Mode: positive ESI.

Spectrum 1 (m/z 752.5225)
87.046   11
89.060   14 = C4H9O2+
119.050   12 = C8H7O+
133.087   9
135.075   8
177.112   10
233.190   70
277.205   18
277.977   7
279.762   7
292.950   8
322.840   10
331.171   9
411.238   10 = C22H35O7+
414.878   9
423.027   8
434.797   6
465.290   7
479.876   10
480.868   8
488.786   5
497.358   8
514.365   10
559.381   12 = C30H55O9+
564.717   5
582.871   9
591.818   10
598.242   6
609.905   6
649.026   11
674.840   8
731.054   5
733.742   6
735.486   7 = C38H71O13+ (loss of NH3)
736.467   7
752.514   100 = precursor
Call: Tentative composition C38H74NO13+. A better scan would help confirm this. Retention time: 434 s.

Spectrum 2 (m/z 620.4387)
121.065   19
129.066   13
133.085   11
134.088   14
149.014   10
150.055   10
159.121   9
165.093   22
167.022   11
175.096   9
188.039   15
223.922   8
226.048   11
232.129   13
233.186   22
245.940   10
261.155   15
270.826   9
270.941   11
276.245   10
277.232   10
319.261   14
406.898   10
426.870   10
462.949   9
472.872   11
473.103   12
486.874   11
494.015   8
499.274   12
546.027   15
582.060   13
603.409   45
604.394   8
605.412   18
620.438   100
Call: Ion formula C32H62NO10+; adduct and structure open. A better scan would help confirm this. Retention time: 434 s.

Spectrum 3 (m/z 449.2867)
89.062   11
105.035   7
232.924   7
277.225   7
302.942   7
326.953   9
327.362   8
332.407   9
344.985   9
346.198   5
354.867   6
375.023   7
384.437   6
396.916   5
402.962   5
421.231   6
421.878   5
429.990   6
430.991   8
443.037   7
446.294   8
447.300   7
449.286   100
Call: Ion formula C24H42NaO6+; adduct and structure open. Another ion of the same compound would help confirm this. Retention time: 435 s.

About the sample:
Mass spectrometer: maXis 4G
This injection: run type: blank
Title: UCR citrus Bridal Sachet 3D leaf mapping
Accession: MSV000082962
